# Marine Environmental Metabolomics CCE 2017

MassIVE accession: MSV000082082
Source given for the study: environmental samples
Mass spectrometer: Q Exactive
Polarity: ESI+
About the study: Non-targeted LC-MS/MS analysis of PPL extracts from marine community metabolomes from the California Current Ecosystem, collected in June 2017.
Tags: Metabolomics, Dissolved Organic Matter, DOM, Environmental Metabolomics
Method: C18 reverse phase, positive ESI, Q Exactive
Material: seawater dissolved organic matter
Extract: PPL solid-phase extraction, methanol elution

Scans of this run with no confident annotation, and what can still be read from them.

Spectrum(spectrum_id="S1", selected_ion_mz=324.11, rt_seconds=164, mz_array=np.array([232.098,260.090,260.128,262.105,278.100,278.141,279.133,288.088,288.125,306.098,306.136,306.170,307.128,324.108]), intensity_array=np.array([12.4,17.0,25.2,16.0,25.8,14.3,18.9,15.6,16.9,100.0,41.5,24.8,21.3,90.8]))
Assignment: No confident match or formula.

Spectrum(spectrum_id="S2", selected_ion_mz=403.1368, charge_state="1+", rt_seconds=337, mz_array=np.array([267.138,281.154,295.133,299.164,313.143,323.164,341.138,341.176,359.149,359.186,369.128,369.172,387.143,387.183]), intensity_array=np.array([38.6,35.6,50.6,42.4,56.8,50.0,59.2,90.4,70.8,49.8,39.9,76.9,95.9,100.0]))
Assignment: Unassigned.

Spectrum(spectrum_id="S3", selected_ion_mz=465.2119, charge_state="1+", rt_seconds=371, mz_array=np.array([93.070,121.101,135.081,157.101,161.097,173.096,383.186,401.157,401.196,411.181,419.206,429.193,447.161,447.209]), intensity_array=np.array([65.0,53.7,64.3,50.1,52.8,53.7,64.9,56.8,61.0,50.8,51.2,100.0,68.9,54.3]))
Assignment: Low-mass fragments fit 135.081 C9H11O+, 121.101 C9H13+, 93.070 C7H9+.

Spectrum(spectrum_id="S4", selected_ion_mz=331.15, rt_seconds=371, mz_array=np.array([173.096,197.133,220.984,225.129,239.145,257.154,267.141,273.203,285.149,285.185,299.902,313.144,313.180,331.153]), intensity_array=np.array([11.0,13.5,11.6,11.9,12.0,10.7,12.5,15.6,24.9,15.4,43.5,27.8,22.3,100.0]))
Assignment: Not annotated.

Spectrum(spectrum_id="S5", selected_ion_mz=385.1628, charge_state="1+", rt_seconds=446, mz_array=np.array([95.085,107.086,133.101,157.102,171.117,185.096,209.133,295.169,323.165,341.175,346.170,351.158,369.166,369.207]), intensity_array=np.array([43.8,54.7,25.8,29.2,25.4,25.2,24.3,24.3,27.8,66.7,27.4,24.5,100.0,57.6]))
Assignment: Low-mass fragments fit 171.117 C13H15+, 133.101 C10H13+, 107.086 C8H11+, 95.085 C7H11+.

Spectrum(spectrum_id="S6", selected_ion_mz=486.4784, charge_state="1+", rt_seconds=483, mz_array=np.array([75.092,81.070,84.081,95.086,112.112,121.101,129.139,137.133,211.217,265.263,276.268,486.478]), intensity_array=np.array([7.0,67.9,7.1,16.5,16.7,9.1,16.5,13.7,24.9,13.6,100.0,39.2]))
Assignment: Low-mass fragments fit 137.133 C10H17+, 129.139 C7H17N2+, 121.101 C9H13+, 112.112 C7H14N+, 95.086 C7H11+, 84.081 C5H10N+, 81.070 C6H9+, 75.092 C3H11N2+.

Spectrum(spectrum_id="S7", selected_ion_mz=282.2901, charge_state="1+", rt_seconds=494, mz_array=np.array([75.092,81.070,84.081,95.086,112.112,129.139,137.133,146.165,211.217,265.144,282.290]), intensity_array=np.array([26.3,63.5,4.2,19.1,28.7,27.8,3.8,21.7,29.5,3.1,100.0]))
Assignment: Low-mass fragments fit 146.165 C7H20N3+, 137.133 C10H17+, 129.139 C7H17N2+, 112.112 C7H14N+, 95.086 C7H11+, 84.081 C5H10N+, 81.070 C6H9+, 75.092 C3H11N2+.

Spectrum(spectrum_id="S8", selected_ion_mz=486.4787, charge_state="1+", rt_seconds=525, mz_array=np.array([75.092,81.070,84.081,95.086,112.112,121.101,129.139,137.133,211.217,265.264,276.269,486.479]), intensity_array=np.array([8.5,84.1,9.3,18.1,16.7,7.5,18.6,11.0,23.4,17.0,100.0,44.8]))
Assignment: Low-mass fragments fit 137.133 C10H17+, 129.139 C7H17N2+, 121.101 C9H13+, 112.112 C7H14N+, 95.086 C7H11+, 84.081 C5H10N+, 81.070 C6H9+, 75.092 C3H11N2+.

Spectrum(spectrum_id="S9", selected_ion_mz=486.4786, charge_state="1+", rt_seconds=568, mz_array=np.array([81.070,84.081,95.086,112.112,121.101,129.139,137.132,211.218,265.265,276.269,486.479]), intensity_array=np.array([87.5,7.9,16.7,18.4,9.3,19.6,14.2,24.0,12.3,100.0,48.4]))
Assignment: Low-mass fragments fit 137.132 C10H17+, 129.139 C7H17N2+, 121.101 C9H13+, 112.112 C7H14N+, 95.086 C7H11+, 84.081 C5H10N+, 81.070 C6H9+.

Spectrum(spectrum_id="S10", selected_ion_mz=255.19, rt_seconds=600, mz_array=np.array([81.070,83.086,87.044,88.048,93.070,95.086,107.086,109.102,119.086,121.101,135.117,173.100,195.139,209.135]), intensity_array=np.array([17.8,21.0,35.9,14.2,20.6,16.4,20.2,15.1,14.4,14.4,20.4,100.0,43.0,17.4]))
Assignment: Low-mass fragments fit 135.117 C10H15+, 121.101 C9H13+, 109.102 C8H13+, 107.086 C8H11+, 95.086 C7H11+, 93.070 C7H9+, 83.086 C6H11+, 81.070 C6H9+.

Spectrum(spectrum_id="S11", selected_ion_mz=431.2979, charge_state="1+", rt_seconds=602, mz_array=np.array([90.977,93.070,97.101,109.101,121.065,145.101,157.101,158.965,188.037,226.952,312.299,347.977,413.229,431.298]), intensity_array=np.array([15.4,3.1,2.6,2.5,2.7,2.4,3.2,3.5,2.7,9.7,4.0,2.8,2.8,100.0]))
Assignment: Low-mass fragments fit 121.065 C8H9O+, 109.101 C8H13+, 97.101 C7H13+, 93.070 C7H9+.

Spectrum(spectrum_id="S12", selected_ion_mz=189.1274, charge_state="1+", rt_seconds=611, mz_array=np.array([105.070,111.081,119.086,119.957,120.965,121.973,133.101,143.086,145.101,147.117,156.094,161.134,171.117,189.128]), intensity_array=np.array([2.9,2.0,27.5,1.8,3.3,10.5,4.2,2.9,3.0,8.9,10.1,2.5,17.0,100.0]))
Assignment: Low-mass fragments fit 171.117 C13H15+, 147.117 C11H15+, 145.101 C11H13+, 143.086 C11H11+, 133.101 C10H13+, 119.086 C9H11+, 105.070 C8H9+.

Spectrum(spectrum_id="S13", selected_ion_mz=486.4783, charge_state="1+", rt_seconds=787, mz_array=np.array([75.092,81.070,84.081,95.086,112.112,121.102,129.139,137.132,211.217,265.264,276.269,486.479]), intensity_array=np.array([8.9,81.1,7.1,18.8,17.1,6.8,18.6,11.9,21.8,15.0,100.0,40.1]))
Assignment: Low-mass fragments fit 137.132 C10H17+, 129.139 C7H17N2+, 121.102 C9H13+, 112.112 C7H14N+, 95.086 C7H11+, 84.081 C5H10N+, 81.070 C6H9+, 75.092 C3H11N2+.
